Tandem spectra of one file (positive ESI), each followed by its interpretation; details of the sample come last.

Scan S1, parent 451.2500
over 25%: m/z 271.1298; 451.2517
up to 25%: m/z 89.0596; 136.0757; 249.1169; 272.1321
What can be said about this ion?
The ion is C19H40NaO10+. Another ion of the same compound would help confirm this. Some main peaks are unassigned, so the spectrum may be mixed. RT 2.8 min.

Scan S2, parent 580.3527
over 25%: m/z 87.0441 [C4H7O2+]; 89.0597 [C4H9O2+]; 133.0858
up to 25%: m/z 73.0286 [C3H5O2+]; 73.0650 [C4H9O+]; 95.0492 [C6H7O+]; 113.0596 [C6H9O2+]; 131.0702 [C6H11O3+]; 157.0859 [C8H13O3+]; 177.1127 [C8H17O4+]; 227.1036; 248.1095; 271.1297; 329.1340
What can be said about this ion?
Best ion formula, uncertain: C24H54NO14+. Likely class: Organooxygen compounds. (p = 0.66). RT 2.8 min.
Possible structures for C24H50O14 [M+NH4]+ (probability): 0.20 OCCOCCOCCOCCOCCOCCOCCOCCOCCOCCOCCOCCOO | 0.04 OCCOCCOCCOCCOCCOCCOOCCOCCOCCOCCOCCOCCO | 0.76 other

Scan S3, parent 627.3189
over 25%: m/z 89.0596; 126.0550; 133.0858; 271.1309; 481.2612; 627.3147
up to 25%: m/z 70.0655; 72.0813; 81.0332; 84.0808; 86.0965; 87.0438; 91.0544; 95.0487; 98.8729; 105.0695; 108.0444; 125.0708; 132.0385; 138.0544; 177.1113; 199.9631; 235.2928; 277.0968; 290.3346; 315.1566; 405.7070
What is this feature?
Neutral losses: C6H10O4 to 481.2612. Fragments with one fitting formula: 126.0550 C6H8NO2+, 125.0708 C6H9N2O+, 108.0444 C6H6NO+, 105.0695 C8H9+, 91.0544 C7H7+, 89.0596 C4H9O2+, 87.0438 C4H7O2+, 86.0965 C5H12N+, 84.0808 C5H10N+, 81.0332 C5H5O+, 72.0813 C4H10N+, 70.0655 C4H8N+. Often a marker: 89.0596 (polyethylene glycol unit); isomers are possible. RT 2.8 min.

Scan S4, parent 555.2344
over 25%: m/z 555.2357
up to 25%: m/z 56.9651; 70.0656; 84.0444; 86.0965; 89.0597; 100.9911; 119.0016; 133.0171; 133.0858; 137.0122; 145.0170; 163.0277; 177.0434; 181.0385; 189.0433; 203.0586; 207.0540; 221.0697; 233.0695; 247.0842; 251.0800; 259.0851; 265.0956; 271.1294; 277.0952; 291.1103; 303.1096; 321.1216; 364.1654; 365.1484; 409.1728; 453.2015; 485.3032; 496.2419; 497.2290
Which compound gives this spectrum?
Fragments with one fitting formula: 89.0597 C4H9O2+, 86.0965 C5H12N+, 70.0656 C4H8N+. RT 2.8 min.

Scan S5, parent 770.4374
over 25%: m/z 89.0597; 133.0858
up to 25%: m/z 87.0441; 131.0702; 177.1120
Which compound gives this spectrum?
Fragments with one fitting formula: 89.0597 C4H9O2+, 87.0441 C4H7O2+. Often a marker: 89.0597 (polyethylene glycol unit); isomers are possible. RT 2.9 min.

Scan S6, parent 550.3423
over 25%: m/z 87.0440 [C4H7O2+]; 89.0596 [C4H9O2+]; 133.0858
up to 25%: m/z 59.0495 [C3H7O+]; 103.0389 [C4H7O3+]; 103.0752 [C5H11O2+]; 131.0702 [C6H11O3+]; 175.0963 [C8H15O4+]; 177.1120 [C8H17O4+]
Best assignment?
Likely formula C23H48O13 ([M+NH4]+, ion C23H52NO13+). (p = 0.88). RT 2.9 min.

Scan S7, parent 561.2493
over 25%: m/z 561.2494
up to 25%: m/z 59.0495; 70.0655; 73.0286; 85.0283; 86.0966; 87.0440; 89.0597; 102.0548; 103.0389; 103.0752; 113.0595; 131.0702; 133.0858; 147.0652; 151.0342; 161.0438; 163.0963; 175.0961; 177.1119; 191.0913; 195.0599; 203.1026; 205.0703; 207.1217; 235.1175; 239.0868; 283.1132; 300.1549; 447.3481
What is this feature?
Formula candidates: C21H41N2O15+ (score 0.54, explains 93%). Assuming C21H41N2O15+: main product ions: 283.1132 C9H19N2O8+, 239.0868 C7H15N2O7+, 235.1175 C10H19O6+, 207.1217 C9H19O5+, 205.0703 C8H13O6+, 203.1026 C8H15N2O4+, 191.0913 C8H15O5+, 177.1119 C8H17O4+, 175.0961 C8H15O4+, 163.0963 C7H15O4+, 161.0438 C6H9O5+, 151.0342 C3H7N2O5+, 147.0652 C6H11O4+, 131.0702 C6H11O3+, 113.0595 C6H9O2+, 103.0752 C5H11O2+, 103.0389 C4H7O3+, 102.0548 C4H8NO2+, 89.0597 C4H9O2+, 87.0440 C4H7O2+, 86.0966 C5H12N+, 85.0283 C4H5O2+, 73.0286 C3H5O2+, 70.0655 C4H8N+, 59.0495 C3H7O+. RT 2.9 min.

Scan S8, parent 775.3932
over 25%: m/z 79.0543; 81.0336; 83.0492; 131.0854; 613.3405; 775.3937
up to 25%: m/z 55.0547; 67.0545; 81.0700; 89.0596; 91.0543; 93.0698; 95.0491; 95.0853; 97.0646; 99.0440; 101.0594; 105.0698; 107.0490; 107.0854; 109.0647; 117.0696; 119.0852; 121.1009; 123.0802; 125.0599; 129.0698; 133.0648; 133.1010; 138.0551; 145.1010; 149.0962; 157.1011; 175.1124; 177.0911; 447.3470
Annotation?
Neutral losses: C6H10O5 to 613.3405. Fragments with one fitting formula: 157.1011 C12H13+, 149.0962 C10H13O+, 145.1010 C11H13+, 138.0551 C7H8NO2+, 131.0854 C10H11+, 129.0698 C10H9+, 125.0599 C7H9O2+, 123.0802 C8H11O+, 121.1009 C9H13+, 119.0852 C9H11+, 117.0696 C9H9+, 109.0647 C7H9O+, 107.0854 C8H11+, 107.0490 C7H7O+, 105.0698 C8H9+, 101.0594 C5H9O2+, 99.0440 C5H7O2+, 97.0646 C6H9O+, 95.0853 C7H11+, 95.0491 C6H7O+, 93.0698 C7H9+, 91.0543 C7H7+, 89.0596 C4H9O2+, 83.0492 C5H7O+, 81.0700 C6H9+, 81.0336 C5H5O+, 79.0543 C6H7+, 67.0545 C5H7+, 55.0547 C4H7+. Often a marker: 91.0543 (benzyl or tropylium), 89.0596 (polyethylene glycol unit); isomers are possible. RT 2.9 min.

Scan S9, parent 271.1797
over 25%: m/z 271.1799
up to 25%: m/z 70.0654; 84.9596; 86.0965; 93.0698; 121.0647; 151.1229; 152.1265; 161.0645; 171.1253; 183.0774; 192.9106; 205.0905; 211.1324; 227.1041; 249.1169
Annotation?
Fragments with one fitting formula: 151.1229 C9H15N2+, 121.0647 C8H9O+, 93.0698 C7H9+, 86.0965 C5H12N+, 70.0654 C4H8N+. Formula candidates: C17H23N2O+ (score 0.32, explains 54%). RT 2.9 min.

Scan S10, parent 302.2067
over 25%: m/z 86.0964 [C5H12N+]; 138.0323; 143.1178 [C7H15N2O+ (loss of C7H13NO3)]; 160.0456
up to 25%: m/z 89.0596; 132.1019 [C6H14NO2+ (loss of C8H14N2O2)]; 139.0330; 147.0376; 158.1175 [C8H16NO2+ (loss of C6H12N2O2)]; 161.0463; 171.1127 [C8H15N2O2+ (loss of C6H13NO2)]; 179.0002; 182.0586; 204.0720; 205.0156
Best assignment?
Best ion formula, uncertain: C14H28N3O4+. (p = 0.53). RT 2.9 min.
Possible structures for C14H27N3O4 [M+H]+ (probability): 0.08 Gly-Leu-Ile, CCC(C)C(NC(=O)C(CC(C)C)NC(=O)CN)C(=O)O | 0.08 Gly-Ile-Ile, CCC(C)C(NC(=O)C(NC(=O)CN)C(C)CC)C(=O)O | 0.07 Gly-Leu-Leu, CC(C)CC(NC(=O)C(CC(C)C)NC(=O)CN)C(=O)O | 0.06 Gly-Ile-Leu, CCC(C)C(NC(=O)CN)C(=O)NC(CC(C)C)C(=O)O | 0.04 Ala-Val-Ile, CCC(C)C(NC(=O)C(NC(=O)C(C)N)C(C)C)C(=O)O | 0.67 other

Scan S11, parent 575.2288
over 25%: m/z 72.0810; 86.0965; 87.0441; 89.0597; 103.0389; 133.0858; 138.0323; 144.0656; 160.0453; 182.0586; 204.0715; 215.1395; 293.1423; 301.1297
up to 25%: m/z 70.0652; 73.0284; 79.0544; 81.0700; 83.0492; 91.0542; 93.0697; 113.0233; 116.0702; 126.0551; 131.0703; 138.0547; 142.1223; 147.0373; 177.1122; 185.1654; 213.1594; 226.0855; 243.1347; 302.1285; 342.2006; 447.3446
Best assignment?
Fragments with one fitting formula: 144.0656 C6H10NO3+, 142.1223 C8H16NO+, 138.0547 C7H8NO2+, 116.0702 C5H10NO2+, 103.0389 C4H7O3+, 93.0697 C7H9+, 91.0542 C7H7+, 89.0597 C4H9O2+, 87.0441 C4H7O2+, 86.0965 C5H12N+, 83.0492 C5H7O+, 79.0544 C6H7+, 73.0284 C3H5O2+, 72.0810 C4H10N+, 70.0652 C4H8N+. Often a marker: 89.0597 (polyethylene glycol unit), 86.0965 (leucine or isoleucine immonium), 70.0652 (proline immonium); isomers are possible. RT 2.9 min.

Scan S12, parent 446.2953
over 25%: m/z 59.0495 [C3H7O+]; 89.0597 [C4H9O2+]; 103.0753 [C5H11O2+]; 133.0858; 147.1015 [C7H15O3+]
up to 25%: m/z 87.0440 [C4H7O2+]; 177.1122 [C8H17O4+]; 293.1422; 429.2697 [C19H41O10+ (loss of NH3)]
Annotation?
[M+NH4]+ of C19H40O10, probably nonaethylene glycol monomethyl ether, COCCOCCOCCOCCOCCOCCOCCOCCOCCO. Likely class: Organooxygen compounds. (p = 0.74). RT 2.9 min.
Possible structures for C19H40O10 [M+NH4]+ (probability): 0.74 nonaethylene glycol monomethyl ether, COCCOCCOCCOCCOCCOCCOCCOCCOCCO | 0.26 other

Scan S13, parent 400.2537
over 25%: m/z 73.0286 [C3H5O2+]; 87.0441 [C4H7O2+]; 89.0597 [C4H9O2+]; 133.0858; 258.1591
up to 25%: m/z 59.0495 [C3H7O+]; 70.0654; 72.0808; 86.0963; 103.0754 [C5H11O2+]; 110.0709; 116.0708; 130.0649; 131.0701 [C6H11O3+]; 134.0889; 156.1380 [C9H18NO+]; 159.0916; 175.0963 [C8H15O4+]; 177.1115 [C8H17O4+]; 186.1273 [C13H16N+]; 187.0869; 229.1539; 241.1333; 286.1537; 400.2559 [precursor]
Best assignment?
The ion is C17H38NO9+. A better scan would help confirm this. (p = 0.93). RT 2.9 min.

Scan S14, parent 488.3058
over 25%: m/z 85.0284 [C4H5O2+]; 87.0440 [C4H7O2+]; 89.0597 [C4H9O2+]; 122.0268; 133.0858; 293.1423; 431.2216
up to 25%: m/z 60.0811; 70.0653; 72.0809; 73.0286 [C3H5O2+]; 76.0216; 84.0442; 86.0963; 93.0697 [C7H9+]; 103.0389 [C4H7O3+]; 121.1008 [C9H13+]; 129.1018; 130.0860; 147.0649 [C6H11O4+]; 177.1118 [C8H17O4+]; 251.1259; 269.1892; 271.1298; 294.1457; 312.1156; 367.1561; 447.3457
What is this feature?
Likely formula C21H42O11 ([M+NH4]+, ion C21H46NO11+). A better scan would help confirm this. (p = 0.72). RT 2.9 min.

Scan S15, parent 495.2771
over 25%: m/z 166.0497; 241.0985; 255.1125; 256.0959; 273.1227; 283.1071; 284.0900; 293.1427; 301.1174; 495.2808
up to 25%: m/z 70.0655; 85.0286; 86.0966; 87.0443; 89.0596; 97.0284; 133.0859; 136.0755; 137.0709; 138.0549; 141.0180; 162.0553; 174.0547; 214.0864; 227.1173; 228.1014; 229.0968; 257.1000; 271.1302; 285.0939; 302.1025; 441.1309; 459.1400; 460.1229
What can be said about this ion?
Fragments with one fitting formula: 138.0549 C7H8NO2+, 137.0709 C7H9N2O+, 136.0755 C8H10NO+, 97.0284 C5H5O2+, 89.0596 C4H9O2+, 86.0966 C5H12N+, 85.0286 C4H5O2+, 70.0655 C4H8N+. RT 2.9 min.

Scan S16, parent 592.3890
over 25%: m/z 89.0597 [C4H9O2+]; 133.0858
up to 25%: m/z 87.0440 [C4H7O2+]; 103.0389 [C4H7O3+]; 177.1120 [C8H17O4+]
Annotation?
Likely formula C26H54O13 ([M+NH4]+, ion C26H58NO13+). Likely class: Organooxygen compounds. (p = 0.77). RT 2.9 min.
Possible structures for C26H54O13 [M+NH4]+ (probability): 0.43 CCOCCOCCOCCOCCOCCOCCOCCOCCOCCOCCOCCOCCO | 0.05 OCCOCCOCCOCCOCCOCCCCOCCOCCOCCOCCOCCOCCO | 0.52 other

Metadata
Organism or sample type: Homo sapiens
Acquired on: Q Exactive
Study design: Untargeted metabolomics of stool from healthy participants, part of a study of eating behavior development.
Material: stool
Method: C18 RP-UHPLC, Q Exactive, positive mode
Extract: ethanol-water (9:1)
Clinical group: healthy
Data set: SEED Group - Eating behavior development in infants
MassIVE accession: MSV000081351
